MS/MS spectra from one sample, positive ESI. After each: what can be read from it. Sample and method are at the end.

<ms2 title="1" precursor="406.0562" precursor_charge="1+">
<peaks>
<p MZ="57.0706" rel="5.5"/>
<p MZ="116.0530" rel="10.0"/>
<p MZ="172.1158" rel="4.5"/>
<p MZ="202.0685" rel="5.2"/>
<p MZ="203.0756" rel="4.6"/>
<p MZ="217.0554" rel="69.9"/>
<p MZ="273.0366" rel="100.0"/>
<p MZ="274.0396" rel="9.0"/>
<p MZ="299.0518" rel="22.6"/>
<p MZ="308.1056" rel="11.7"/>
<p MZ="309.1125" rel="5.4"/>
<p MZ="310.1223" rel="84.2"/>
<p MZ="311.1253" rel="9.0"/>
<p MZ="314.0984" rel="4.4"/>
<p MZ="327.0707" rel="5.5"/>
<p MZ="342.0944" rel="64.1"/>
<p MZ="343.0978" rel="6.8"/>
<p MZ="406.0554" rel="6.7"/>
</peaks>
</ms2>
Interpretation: Fragments with one fitting formula: 57.0706 C4H9+. Tentative formulas, best first: C22H16NO3S2+ 0.15. Retention time: 0.7 min.

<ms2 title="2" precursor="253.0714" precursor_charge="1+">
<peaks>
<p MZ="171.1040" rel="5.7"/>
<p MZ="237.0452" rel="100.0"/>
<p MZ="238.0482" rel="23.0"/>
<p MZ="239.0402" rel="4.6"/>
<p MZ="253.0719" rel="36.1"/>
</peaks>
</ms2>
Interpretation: Tentative composition C12H14NO3S+. The selected precursor is its M+1 isotope peak. Estimated probability 0.65. Retention time: 1.4 min.

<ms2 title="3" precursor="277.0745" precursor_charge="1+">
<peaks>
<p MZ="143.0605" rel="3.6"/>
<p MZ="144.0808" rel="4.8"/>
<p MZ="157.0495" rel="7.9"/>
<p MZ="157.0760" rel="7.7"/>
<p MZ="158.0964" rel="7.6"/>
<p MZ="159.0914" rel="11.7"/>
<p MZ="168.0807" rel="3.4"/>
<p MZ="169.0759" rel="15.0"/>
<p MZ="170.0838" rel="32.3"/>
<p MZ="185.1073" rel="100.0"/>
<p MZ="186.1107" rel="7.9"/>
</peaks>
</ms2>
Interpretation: Probably not a sample metabolite as such: calcium adduct ion, CaC14H13N4+. Estimated probability 0.53. Retention time: 1.7 min.

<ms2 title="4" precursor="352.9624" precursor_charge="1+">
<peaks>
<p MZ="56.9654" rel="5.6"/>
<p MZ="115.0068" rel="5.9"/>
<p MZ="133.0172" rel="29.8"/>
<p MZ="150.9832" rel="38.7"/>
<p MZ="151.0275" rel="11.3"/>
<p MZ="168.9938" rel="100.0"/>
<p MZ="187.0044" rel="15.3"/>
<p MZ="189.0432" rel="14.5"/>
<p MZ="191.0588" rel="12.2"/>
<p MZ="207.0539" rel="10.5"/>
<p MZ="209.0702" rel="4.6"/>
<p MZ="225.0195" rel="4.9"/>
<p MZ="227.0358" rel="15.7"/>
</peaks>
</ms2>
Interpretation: Probably not a sample metabolite as such: calcium adduct ion, CaC7H9N2O10S+. Estimated probability 0.51. Retention time: 3.1 min.

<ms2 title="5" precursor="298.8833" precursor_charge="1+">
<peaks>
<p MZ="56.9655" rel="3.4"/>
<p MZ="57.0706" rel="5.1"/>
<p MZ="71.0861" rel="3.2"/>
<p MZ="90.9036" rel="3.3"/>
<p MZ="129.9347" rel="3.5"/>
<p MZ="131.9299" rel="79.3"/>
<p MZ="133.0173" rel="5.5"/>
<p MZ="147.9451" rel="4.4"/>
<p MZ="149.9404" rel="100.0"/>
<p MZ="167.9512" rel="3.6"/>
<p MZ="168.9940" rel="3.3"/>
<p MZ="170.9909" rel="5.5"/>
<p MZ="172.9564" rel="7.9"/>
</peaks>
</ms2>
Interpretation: Likely inorganic or metal-containing ion. Estimated probability 0.80. Retention time: 3.6 min.

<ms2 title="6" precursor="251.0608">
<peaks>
<p MZ="171.1040" rel="6.5"/>
<p MZ="235.0660" rel="12.4"/>
<p MZ="237.0452" rel="100.0" ion="C9H9N4O2S+ (CH2 lost)"/>
<p MZ="251.0610" rel="29.8" ion="C10H11N4O2S+ precursor"/>
</peaks>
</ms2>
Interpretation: Tentative composition C10H11N4O2S+. Estimated probability 0.56. Retention time: 3.7 min.

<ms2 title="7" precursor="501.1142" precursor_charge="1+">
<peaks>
<p MZ="146.0967" rel="6.4" ion="C10H12N+"/>
<p MZ="160.1121" rel="12.8" ion="C11H14N+"/>
<p MZ="171.1038" rel="6.8"/>
<p MZ="172.1116" rel="5.5" ion="C12H14N+"/>
<p MZ="236.0737" rel="13.7"/>
<p MZ="347.0611" rel="10.2"/>
<p MZ="360.0685" rel="7.5" ion="C21H14NO3S+ (C3H11NO3S lost)"/>
<p MZ="362.0847" rel="6.2" ion="C21H16NO3S+ (C3H9NO3S lost)"/>
<p MZ="374.0846" rel="12.5" ion="C22H16NO3S+ (C2H9NO3S lost)"/>
<p MZ="375.0917" rel="24.6"/>
<p MZ="376.0993" rel="42.9" ion="C22H18NO3S+ (C2H7NO3S lost)"/>
<p MZ="377.1062" rel="13.3"/>
<p MZ="391.1115" rel="24.5" ion="C22H19N2O3S+ (C2H6O3S lost)"/>
<p MZ="405.1258" rel="29.3" ion="C23H21N2O3S+ (CH4O3S lost)"/>
<p MZ="419.1421" rel="22.9" ion="C24H23N2O3S+ (H2O3S lost)"/>
<p MZ="420.1497" rel="100.0" ion="C24H22NO6+ (H3NS2 lost)"/>
<p MZ="421.1536" rel="18.3"/>
<p MZ="501.1128" rel="7.6" ion="C24H25N2O6S2+ precursor"/>
</peaks>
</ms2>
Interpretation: Tentative composition C24H25N2O6S2+. Estimated probability 0.69. Retention time: 7.2 min.

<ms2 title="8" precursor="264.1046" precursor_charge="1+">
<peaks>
<p MZ="130.1589" rel="7.4"/>
<p MZ="171.1041" rel="41.5"/>
<p MZ="174.0129" rel="3.1"/>
<p MZ="186.0909" rel="6.3" ion="C12H12NO+ (C2H6OS lost)"/>
<p MZ="203.0939" rel="9.7"/>
<p MZ="204.0475" rel="7.8" ion="C11H10NOS+ (C3H8O lost)"/>
<p MZ="205.0554" rel="35.6"/>
<p MZ="218.0625" rel="7.3" ion="C12H12NOS+ (C2H6O lost)"/>
<p MZ="219.0711" rel="33.7"/>
<p MZ="220.0789" rel="100.0" ion="C12H14NOS+ (C2H4O lost)"/>
<p MZ="221.0813" rel="3.2"/>
<p MZ="235.0664" rel="11.0"/>
<p MZ="236.0735" rel="3.3"/>
<p MZ="249.0813" rel="19.7"/>
<p MZ="264.1035" rel="58.9" ion="C14H18NO2S+ precursor"/>
</peaks>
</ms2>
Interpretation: Ion C14H18NO2S+, likely [M+H]+ of C14H17NO2S; structure open. Estimated probability 0.74. Retention time: 7.3 min.

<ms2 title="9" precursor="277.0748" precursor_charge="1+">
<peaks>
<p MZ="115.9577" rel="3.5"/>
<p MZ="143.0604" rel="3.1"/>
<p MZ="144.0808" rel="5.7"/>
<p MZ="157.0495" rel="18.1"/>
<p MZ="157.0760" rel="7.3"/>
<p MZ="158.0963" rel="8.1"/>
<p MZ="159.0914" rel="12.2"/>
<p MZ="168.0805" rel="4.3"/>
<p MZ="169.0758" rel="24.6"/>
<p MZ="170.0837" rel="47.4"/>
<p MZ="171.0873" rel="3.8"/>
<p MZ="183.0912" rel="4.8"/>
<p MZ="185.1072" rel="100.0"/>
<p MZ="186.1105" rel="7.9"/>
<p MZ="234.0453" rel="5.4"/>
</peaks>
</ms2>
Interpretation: Tentative formulas, best first: C12H13N4O2S+ 0.52; C14H14ClN2O2+ 0.12. The first would be C12H12N4O2S as [M+H]+. If C12H13N4O2S+: fragments: 185.1072 C12H13N2+, 183.0912 C12H11N2+, 169.0758 C11H9N2+, 159.0914 C10H11N2+, 158.0963 C11H12N+, 157.0760 C10H9N2+, 144.0808 C10H10N+. Retention time: 7.7 min.

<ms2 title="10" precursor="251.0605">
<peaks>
<p MZ="171.1040" rel="7.3"/>
<p MZ="186.0912" rel="4.8"/>
<p MZ="235.0659" rel="28.6"/>
<p MZ="237.0452" rel="100.0" ion="C9H9N4O2S+ (CH2 lost)"/>
<p MZ="251.0608" rel="39.6" ion="C10H11N4O2S+ precursor"/>
</peaks>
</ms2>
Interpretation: Tentative composition C10H11N4O2S+. Estimated probability 0.56. Retention time: 7.8 min.

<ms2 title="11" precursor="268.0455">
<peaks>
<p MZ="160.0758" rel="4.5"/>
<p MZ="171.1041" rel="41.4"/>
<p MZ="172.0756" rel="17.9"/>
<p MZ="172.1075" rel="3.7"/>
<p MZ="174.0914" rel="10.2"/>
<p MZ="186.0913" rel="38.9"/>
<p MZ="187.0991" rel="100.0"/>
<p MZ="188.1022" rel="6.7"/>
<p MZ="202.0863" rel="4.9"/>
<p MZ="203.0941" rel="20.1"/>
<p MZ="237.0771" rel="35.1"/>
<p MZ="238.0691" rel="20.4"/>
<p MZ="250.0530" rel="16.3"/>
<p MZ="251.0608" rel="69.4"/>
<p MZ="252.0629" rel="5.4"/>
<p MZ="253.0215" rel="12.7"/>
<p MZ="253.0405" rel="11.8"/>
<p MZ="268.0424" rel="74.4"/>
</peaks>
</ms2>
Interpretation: Probably not a sample metabolite as such: calcium adduct ion, CaC14H14NS+. Estimated probability 0.60. Retention time: 7.8 min.

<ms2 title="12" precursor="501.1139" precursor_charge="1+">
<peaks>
<p MZ="146.0965" rel="7.0" ion="C10H12N+"/>
<p MZ="160.1120" rel="15.1" ion="C11H14N+"/>
<p MZ="169.0884" rel="5.5"/>
<p MZ="171.1042" rel="5.6"/>
<p MZ="236.0739" rel="14.7"/>
<p MZ="250.0531" rel="6.3"/>
<p MZ="347.0603" rel="7.5"/>
<p MZ="360.0688" rel="8.1" ion="C21H14NO3S+ (C3H11NO3S lost)"/>
<p MZ="374.0847" rel="9.2" ion="C22H16NO3S+ (C2H9NO3S lost)"/>
<p MZ="375.0919" rel="30.0"/>
<p MZ="376.0995" rel="39.8" ion="C22H18NO3S+ (C2H7NO3S lost)"/>
<p MZ="377.1063" rel="12.7"/>
<p MZ="391.1106" rel="21.5" ion="C22H19N2O3S+ (C2H6O3S lost)"/>
<p MZ="405.1261" rel="29.5" ion="C23H21N2O3S+ (CH4O3S lost)"/>
<p MZ="419.1422" rel="24.3" ion="C24H23N2O3S+ (H2O3S lost)"/>
<p MZ="420.1498" rel="100.0" ion="C24H22NO6+ (H3NS2 lost)"/>
<p MZ="421.1531" rel="12.8"/>
<p MZ="501.1133" rel="8.7" ion="C24H25N2O6S2+ precursor"/>
</peaks>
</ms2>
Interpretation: Tentative composition C24H25N2O6S2+. Estimated probability 0.69. Retention time: 7.8 min.

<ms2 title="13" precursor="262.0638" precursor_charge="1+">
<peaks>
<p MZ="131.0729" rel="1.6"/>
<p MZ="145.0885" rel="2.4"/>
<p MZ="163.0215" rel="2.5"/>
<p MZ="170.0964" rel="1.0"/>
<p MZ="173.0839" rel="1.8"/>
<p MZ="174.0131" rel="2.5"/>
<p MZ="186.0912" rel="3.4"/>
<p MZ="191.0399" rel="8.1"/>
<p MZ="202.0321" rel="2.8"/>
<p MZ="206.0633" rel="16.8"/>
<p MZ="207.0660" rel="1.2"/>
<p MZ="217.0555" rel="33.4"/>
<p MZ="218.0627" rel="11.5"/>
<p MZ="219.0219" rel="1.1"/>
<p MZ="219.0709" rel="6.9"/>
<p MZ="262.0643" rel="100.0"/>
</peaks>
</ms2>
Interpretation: Tentative composition C12H12N3O2S+. Another ion of the same compound would help confirm this. Retention time: 8.2 min.

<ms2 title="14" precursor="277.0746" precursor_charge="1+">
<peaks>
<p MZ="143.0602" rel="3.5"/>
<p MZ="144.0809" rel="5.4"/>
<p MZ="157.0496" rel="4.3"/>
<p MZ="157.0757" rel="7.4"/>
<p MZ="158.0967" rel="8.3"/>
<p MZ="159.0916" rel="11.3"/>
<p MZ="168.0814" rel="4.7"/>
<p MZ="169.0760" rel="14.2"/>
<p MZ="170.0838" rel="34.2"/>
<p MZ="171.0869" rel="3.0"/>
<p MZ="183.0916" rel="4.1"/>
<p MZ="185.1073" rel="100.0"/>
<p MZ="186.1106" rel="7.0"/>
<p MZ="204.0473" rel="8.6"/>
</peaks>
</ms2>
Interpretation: Probably not a sample metabolite as such: calcium adduct ion, CaC14H13N4+. Estimated probability 0.53. Retention time: 9.2 min.

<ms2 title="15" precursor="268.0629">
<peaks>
<p MZ="171.1040" rel="23.3"/>
<p MZ="172.0755" rel="11.8" ion="C11H10NO+ (CH4O3S lost)"/>
<p MZ="174.0918" rel="3.6"/>
<p MZ="186.0912" rel="18.7" ion="C12H12NO+ (H2O3S lost)"/>
<p MZ="187.0991" rel="73.0"/>
<p MZ="188.1025" rel="4.8"/>
<p MZ="203.0936" rel="9.0"/>
<p MZ="237.0769" rel="34.7"/>
<p MZ="238.0683" rel="17.1"/>
<p MZ="250.0530" rel="10.6" ion="C12H12NO3S+ (H2O lost)"/>
<p MZ="251.0608" rel="100.0"/>
<p MZ="252.0639" rel="7.7"/>
<p MZ="253.0426" rel="7.1"/>
<p MZ="268.0650" rel="13.2" ion="C12H14NO4S+ precursor"/>
</peaks>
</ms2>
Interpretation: Ion C12H14NO4S+, likely [M+H]+ of C12H13NO4S; structure open. Estimated probability 0.90. Retention time: 10.0 min.

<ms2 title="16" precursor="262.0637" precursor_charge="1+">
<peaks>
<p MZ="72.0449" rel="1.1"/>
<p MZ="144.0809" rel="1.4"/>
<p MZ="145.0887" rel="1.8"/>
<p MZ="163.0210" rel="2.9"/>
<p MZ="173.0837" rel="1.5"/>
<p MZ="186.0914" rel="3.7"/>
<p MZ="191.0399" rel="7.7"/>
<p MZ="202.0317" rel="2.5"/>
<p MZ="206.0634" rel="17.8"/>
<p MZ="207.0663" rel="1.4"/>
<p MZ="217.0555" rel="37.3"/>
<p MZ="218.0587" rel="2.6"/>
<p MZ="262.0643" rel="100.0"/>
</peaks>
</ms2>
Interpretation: Tentative formulas, best first: C12H12N3O2S+ 0.90. The first would be C12H11N3O2S as [M+H]+. If C12H12N3O2S+: fragment formulas: 206.0634 C11H12NOS+, 202.0317 C11H8NOS+, 186.0914 C12H12NO+, 163.0210 C9H7OS+. Retention time: 10.2 min.

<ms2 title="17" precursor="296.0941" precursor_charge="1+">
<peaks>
<p MZ="157.0886" rel="11.8"/>
<p MZ="171.1042" rel="22.7"/>
<p MZ="172.0757" rel="12.8" ion="C11H10NO+ (C3H8O3S lost)"/>
<p MZ="172.1076" rel="7.4"/>
<p MZ="186.0912" rel="4.1" ion="C12H12NO+ (C2H6O3S lost)"/>
<p MZ="235.0660" rel="100.0"/>
<p MZ="236.0697" rel="8.8"/>
<p MZ="250.0895" rel="42.2" ion="C13H16NO2S+ (CH2O2 lost)"/>
<p MZ="251.0927" rel="3.3"/>
<p MZ="278.0843" rel="23.9" ion="C14H16NO3S+ (H2O lost)"/>
<p MZ="281.0717" rel="4.8"/>
<p MZ="296.0949" rel="83.2" ion="C14H18NO4S+ precursor"/>
</peaks>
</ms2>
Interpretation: Ion C14H18NO4S+, likely [M+H]+ of C14H17NO4S; structure open. Estimated probability 0.78. Retention time: 10.8 min.
Possible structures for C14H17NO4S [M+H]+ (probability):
  CN(C)c1cccc2c(S(=O)(=O)CC(O)O)cccc12 (in silico): 0.11
  something else: 0.89

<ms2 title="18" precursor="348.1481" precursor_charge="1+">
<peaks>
<p MZ="85.0766" rel="11.4" ion="C4H9N2+"/>
<p MZ="99.0669" rel="15.1"/>
<p MZ="113.0824" rel="13.0" ion="C4H9N4+"/>
<p MZ="170.0963" rel="4.8" ion="C12H12N+ (C4H10N4O2S lost)"/>
<p MZ="171.0912" rel="12.1"/>
<p MZ="171.1042" rel="21.3"/>
<p MZ="172.0748" rel="3.0"/>
<p MZ="174.0130" rel="3.5"/>
<p MZ="174.0908" rel="4.7"/>
<p MZ="186.1151" rel="22.6"/>
<p MZ="203.0942" rel="5.1" ion="C10H11N4O+ (C6H11NOS lost)"/>
<p MZ="204.0477" rel="25.9" ion="C11H10NOS+ (C5H12N4O lost)"/>
<p MZ="218.0634" rel="8.1" ion="C12H12NOS+ (C4H10N4O lost)"/>
<p MZ="219.0712" rel="27.7" ion="C10H11N4S+ (C6H11NO2 lost)"/>
<p MZ="221.0503" rel="21.7" ion="C9H9N4OS+ (C7H13NO lost)"/>
<p MZ="236.0750" rel="100.0" ion="C12H14NO2S+ (C4H8N4 lost)"/>
<p MZ="237.0786" rel="7.7"/>
<p MZ="251.0842" rel="3.1"/>
</peaks>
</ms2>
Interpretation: Tentative composition C16H22N5O2S+. This scan alone may not settle the call. Estimated probability 0.72. Retention time: 12.8 min.

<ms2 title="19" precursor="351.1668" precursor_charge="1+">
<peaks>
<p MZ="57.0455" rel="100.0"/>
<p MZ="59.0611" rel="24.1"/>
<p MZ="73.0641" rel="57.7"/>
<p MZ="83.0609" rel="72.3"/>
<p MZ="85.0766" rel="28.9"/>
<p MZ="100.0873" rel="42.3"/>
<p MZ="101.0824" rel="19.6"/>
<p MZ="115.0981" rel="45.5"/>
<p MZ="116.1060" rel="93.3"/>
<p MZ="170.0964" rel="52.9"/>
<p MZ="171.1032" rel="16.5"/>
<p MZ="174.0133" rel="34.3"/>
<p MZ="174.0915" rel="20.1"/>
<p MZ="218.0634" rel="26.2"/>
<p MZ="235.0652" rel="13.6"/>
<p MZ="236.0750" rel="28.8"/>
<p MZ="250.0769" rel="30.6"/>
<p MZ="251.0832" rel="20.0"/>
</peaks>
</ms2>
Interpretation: Tentative composition C16H24N5O2S+. The selected precursor is its M+1 isotope peak. Estimated probability 0.70. Retention time: 12.8 min.

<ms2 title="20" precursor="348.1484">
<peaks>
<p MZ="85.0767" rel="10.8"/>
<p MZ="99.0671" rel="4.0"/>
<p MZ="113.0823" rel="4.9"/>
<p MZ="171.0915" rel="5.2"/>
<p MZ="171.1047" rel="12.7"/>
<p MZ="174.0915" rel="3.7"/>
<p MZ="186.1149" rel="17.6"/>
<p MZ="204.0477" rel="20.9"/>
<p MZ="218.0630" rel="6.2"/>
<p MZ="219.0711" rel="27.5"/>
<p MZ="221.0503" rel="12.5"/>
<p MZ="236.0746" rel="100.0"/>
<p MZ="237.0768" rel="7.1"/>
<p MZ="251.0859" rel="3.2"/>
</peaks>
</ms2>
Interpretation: Fragments with one fitting formula: 85.0767 C4H9N2+. Tentative formulas, best first: C16H22N5O2S+ 0.18. Retention time: 13.7 min.

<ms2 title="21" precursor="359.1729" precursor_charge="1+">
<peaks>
<p MZ="57.0707" rel="3.1"/>
<p MZ="69.0706" rel="4.8" ion="C5H9+"/>
<p MZ="73.0654" rel="3.9"/>
<p MZ="85.1017" rel="48.4" ion="C6H13+"/>
<p MZ="89.0601" rel="100.0" ion="C4H9O2+"/>
<p MZ="107.0704" rel="5.4" ion="C4H11O3+"/>
<p MZ="126.0900" rel="3.2"/>
<p MZ="129.1274" rel="5.4" ion="C8H17O+"/>
<p MZ="133.0860" rel="35.2" ion="C6H13O3+"/>
<p MZ="151.0963" rel="4.2" ion="C6H15O4+"/>
<p MZ="173.1533" rel="4.4" ion="C10H21O2+ (C4H10O6S lost)"/>
<p MZ="177.1124" rel="5.0" ion="C8H17O4+ (C6H14O4S lost)"/>
<p MZ="185.1073" rel="8.0"/>
<p MZ="195.1225" rel="13.3"/>
<p MZ="279.2153" rel="5.4" ion="C14H31O5+ (SO3 lost)"/>
</peaks>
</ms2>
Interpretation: [M+H]+ of C14H30O8S; a weak lead is CCCCCCOCCOCCOCCOCCOS(=O)(=O)O or something close to it. Estimated probability 0.52. Retention time: 14.3 min.
Possible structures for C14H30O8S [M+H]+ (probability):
  CCCCCCOCCOCCOCCOCCOS(=O)(=O)O: 0.43
  something else: 0.57

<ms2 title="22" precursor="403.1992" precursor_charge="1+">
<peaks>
<p MZ="57.0706" rel="3.3"/>
<p MZ="69.0705" rel="5.3" ion="C5H9+"/>
<p MZ="73.0654" rel="5.4" ion="C4H9O+"/>
<p MZ="85.1017" rel="52.9" ion="C6H13+"/>
<p MZ="89.0602" rel="100.0" ion="C4H9O2+"/>
<p MZ="117.0910" rel="3.3"/>
<p MZ="129.1277" rel="6.1" ion="C8H17O+"/>
<p MZ="133.0859" rel="33.5" ion="C6H13O3+"/>
<p MZ="173.1534" rel="3.4"/>
<p MZ="177.1125" rel="5.9" ion="C8H17O4+"/>
<p MZ="239.1480" rel="3.5"/>
</peaks>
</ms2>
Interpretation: [M+H]+ of C16H34O9S; a weak lead is CCCCCCOCCOCCOCCOCCOCCOS(=O)(=O)O or something close to it. Likely class: Organic sulfuric acids and derivatives. Estimated probability 0.52. Retention time: 14.7 min.
Possible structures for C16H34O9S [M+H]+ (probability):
  CCCCCCOCCOCCOCCOCCOCCOS(=O)(=O)O: 0.41
  something else: 0.59

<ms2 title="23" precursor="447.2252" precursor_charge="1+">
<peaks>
<p MZ="57.0705" rel="4.8" ion="C4H9+"/>
<p MZ="69.0705" rel="4.9" ion="C5H9+"/>
<p MZ="73.0653" rel="5.9" ion="C4H9O+"/>
<p MZ="85.1017" rel="40.1" ion="C6H13+"/>
<p MZ="89.0602" rel="100.0" ion="C4H9O2+"/>
<p MZ="129.1274" rel="4.6" ion="C8H17O+"/>
<p MZ="133.0861" rel="29.9" ion="C6H13O3+"/>
<p MZ="177.1119" rel="4.1" ion="C8H17O4+"/>
</peaks>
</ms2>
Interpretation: Ion C18H39O10S+, likely [M+H]+ of C18H38O10S; structure open. Estimated probability 0.84. Retention time: 14.9 min.
Possible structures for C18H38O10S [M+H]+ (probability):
  CCCCCCOCCOCCOCCOCCOCCOCCOS(=O)(=O)O: 0.27
  something else: 0.73

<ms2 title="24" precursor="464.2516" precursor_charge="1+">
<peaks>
<p MZ="69.0705" rel="5.4" ion="C5H9+"/>
<p MZ="73.0653" rel="4.9" ion="C4H9O+"/>
<p MZ="85.1017" rel="40.2" ion="C6H13+"/>
<p MZ="89.0602" rel="100.0" ion="C4H9O2+"/>
<p MZ="117.0911" rel="3.2"/>
<p MZ="129.1275" rel="9.5" ion="C8H17O+"/>
<p MZ="133.0860" rel="50.2" ion="C6H13O3+"/>
<p MZ="173.1534" rel="14.8" ion="C10H21O2+"/>
<p MZ="177.1122" rel="13.1" ion="C8H17O4+"/>
<p MZ="215.0810" rel="3.1"/>
<p MZ="217.1794" rel="3.9"/>
<p MZ="283.1751" rel="6.4"/>
<p MZ="367.2696" rel="9.4" ion="C18H39O7+ (H3NO3S lost)"/>
</peaks>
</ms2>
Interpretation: [M+NH4]+ of C18H38O10S; a weak lead is CCCCCCOCCOCCOCCOCCOCCOCCOS(=O)(=O)O or something close to it. Estimated probability 0.52. Retention time: 15.0 min.
Possible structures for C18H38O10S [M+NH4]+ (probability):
  CCCCCCOCCOCCOCCOCCOCCOCCOS(=O)(=O)O: 0.39
  something else: 0.61

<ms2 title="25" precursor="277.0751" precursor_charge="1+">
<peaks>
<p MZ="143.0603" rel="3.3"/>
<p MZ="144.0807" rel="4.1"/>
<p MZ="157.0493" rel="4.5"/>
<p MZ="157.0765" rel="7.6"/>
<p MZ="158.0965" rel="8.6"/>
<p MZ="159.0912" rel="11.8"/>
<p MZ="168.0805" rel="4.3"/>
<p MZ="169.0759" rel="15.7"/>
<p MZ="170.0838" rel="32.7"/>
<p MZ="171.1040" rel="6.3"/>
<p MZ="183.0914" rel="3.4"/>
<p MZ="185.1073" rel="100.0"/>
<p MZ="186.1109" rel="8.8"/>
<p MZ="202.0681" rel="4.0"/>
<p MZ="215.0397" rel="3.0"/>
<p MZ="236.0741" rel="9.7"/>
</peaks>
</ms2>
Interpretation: Probably not a sample metabolite as such: calcium adduct ion, CaC14H13N4+. Estimated probability 0.53. Retention time: 15.2 min.

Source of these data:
Source given for the study: environmental samples
Method: carbonyl derivatization
Dataset: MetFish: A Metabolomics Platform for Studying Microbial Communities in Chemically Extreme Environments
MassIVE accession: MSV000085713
